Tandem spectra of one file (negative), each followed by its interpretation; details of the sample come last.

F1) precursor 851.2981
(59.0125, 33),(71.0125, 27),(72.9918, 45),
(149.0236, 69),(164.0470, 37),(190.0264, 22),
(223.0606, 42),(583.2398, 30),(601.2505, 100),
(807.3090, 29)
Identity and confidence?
Precursor loses CO2 to 807.3090. Collision energy 27.5.

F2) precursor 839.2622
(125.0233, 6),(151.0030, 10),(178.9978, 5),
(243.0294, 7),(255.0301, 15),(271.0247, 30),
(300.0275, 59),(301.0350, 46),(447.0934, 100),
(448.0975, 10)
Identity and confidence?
C38H47O21-; most likely C38H48O21 as [M-H]-. No structure assigned. Estimated probability 0.89. Collision energy 27.5.
Peak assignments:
  243.0294: C13H7O5-
  300.0275: C15H8O7-•
  301.0350: C15H9O7-
  447.0934: C21H19O11-

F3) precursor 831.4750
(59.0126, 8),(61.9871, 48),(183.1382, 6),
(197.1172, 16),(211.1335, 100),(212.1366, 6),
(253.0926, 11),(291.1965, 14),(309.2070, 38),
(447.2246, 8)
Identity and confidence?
Best ion formula, uncertain: C42H71O16-. Estimated probability 0.77. Collision energy 27.5.
Peak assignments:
  183.1382: C11H19O2-
  211.1335: C12H19O3-
  253.0926: C9H17O8-
  291.1965: C18H27O3-
  309.2070: C18H29O4-
  447.2246: C21H35O10-

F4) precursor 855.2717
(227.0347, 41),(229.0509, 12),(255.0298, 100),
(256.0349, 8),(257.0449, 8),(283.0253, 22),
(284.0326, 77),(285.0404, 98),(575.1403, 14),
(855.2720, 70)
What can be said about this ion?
Best ion formula, uncertain: C42H47O19-. Estimated probability 0.59. Collision energy 27.5.
Peak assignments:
  227.0347: C13H7O4-
  229.0509: C13H9O4-
  257.0449: C14H9O5-
  284.0326: C15H8O6-•
  285.0404: C15H9O6-
  575.1403: C27H27O14-
  855.2720: C42H47O19- (precursor)

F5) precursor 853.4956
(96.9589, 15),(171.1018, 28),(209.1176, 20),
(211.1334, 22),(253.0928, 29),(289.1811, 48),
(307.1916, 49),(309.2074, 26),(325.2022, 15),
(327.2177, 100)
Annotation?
Best ion formula, uncertain: C45H73O15-. Estimated probability 0.81. Collision energy 27.5.
Peak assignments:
  171.1018: C9H15O3-
  209.1176: C12H17O3-
  211.1334: C12H19O3-
  253.0928: C9H17O8-
  289.1811: C18H25O3-
  307.1916: C18H27O4-
  309.2074: C18H29O4-
  325.2022: C18H29O5-
  327.2177: C18H31O5-

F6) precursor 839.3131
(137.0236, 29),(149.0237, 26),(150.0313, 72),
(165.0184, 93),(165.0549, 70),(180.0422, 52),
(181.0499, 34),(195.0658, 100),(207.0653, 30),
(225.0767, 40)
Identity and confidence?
Fragments with one fitting formula: 150.0313 C6H4N3O2-. Collision energy 27.5.

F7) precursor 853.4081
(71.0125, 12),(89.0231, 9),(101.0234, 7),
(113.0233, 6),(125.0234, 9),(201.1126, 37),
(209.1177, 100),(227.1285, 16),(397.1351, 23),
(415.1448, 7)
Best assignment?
Best ion formula, uncertain: C39H65O20-. Estimated probability 0.58. Collision energy 27.5.
Peak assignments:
  201.1126: C10H17O4-
  209.1177: C12H17O3-
  227.1285: C12H19O4-
  397.1351: C15H25O12-
  415.1448: C15H27O13-

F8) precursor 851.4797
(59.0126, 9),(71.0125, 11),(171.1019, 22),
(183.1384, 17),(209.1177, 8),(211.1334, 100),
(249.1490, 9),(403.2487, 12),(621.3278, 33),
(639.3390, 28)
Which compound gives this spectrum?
Best ion formula, uncertain: C45H71O15-. Estimated probability 0.83. Collision energy 27.5.
Peak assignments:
  171.1019: C9H15O3-
  183.1384: C11H19O2-
  209.1177: C12H17O3-
  211.1334: C12H19O3-
  249.1490: C15H21O3-
  403.2487: C24H35O5-
  621.3278: C33H49O11-
  639.3390: C33H51O12-

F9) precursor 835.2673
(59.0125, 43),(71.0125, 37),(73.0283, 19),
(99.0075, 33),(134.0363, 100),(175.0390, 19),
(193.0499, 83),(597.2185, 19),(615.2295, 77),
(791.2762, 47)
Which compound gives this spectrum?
Best ion formula, uncertain: C40H43N4O16-. Estimated probability 0.64. Collision energy 27.5.
Peak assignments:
  134.0363: C6H4N3O-
  175.0390: C8H5N3O2-•
  193.0499: C10H9O4-
  597.2185: C28H37O14-
  791.2762: C39H43N4O14-

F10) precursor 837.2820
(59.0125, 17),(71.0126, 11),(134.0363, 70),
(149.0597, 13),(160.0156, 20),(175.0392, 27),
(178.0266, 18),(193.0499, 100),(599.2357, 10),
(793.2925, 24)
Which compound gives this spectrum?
C39H49O20-; most likely C39H50O20 as [M-H]-. No structure assigned. Estimated probability 0.82. Collision energy 27.5.
Peak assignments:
  175.0392: C10H7O3-
  178.0266: C9H6O4-•
  193.0499: C10H9O4-
  599.2357: C28H39O14-
  793.2925: C38H49O18-

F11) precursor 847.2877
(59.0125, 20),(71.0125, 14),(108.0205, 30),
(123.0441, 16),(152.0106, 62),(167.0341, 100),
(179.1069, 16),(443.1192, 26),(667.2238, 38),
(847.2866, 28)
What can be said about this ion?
Precursor loses C6H12O6 to 667.2238. Fragments with one fitting formula: 108.0205 C4H2N3O-. Collision energy 27.5.

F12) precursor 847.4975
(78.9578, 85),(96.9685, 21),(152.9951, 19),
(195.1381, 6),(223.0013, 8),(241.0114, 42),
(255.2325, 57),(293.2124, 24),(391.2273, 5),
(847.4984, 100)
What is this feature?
Composition C43H76O14P-; not identified further. Estimated probability 0.99. Collision energy 27.5.
Peak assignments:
  152.9951: C3H6O5P-
  223.0013: C6H8O7P-
  241.0114: C6H10O8P-
  255.2325: C16H31O2-
  293.2124: C18H29O3-
  391.2273: C26H31O3-
  847.4984: C43H76O14P- (precursor)

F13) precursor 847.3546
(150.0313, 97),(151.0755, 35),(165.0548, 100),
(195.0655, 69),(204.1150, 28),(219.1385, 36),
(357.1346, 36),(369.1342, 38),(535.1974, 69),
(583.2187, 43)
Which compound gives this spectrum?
Fragments with one fitting formula: 150.0313 C6H4N3O2-. Collision energy 27.5.

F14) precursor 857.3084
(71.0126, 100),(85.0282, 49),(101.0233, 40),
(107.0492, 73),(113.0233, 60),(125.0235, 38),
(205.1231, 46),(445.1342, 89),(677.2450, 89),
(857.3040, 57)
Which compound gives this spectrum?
Precursor loses C6H12O6 to 677.2450. Collision energy 27.5.

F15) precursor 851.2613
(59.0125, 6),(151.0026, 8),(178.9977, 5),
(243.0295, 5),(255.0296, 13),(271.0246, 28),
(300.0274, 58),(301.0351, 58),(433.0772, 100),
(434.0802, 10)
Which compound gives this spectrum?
Best ion formula, uncertain: C39H47O21-. Estimated probability 0.65. Collision energy 27.5.
Peak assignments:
  243.0295: C13H7O5-
  300.0274: C15H8O7-•
  301.0351: C15H9O7-
  433.0772: C20H17O11-

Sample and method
Source given for the study: Indigofera bungeana
Mass spectrometer: Q Exactive
Dataset: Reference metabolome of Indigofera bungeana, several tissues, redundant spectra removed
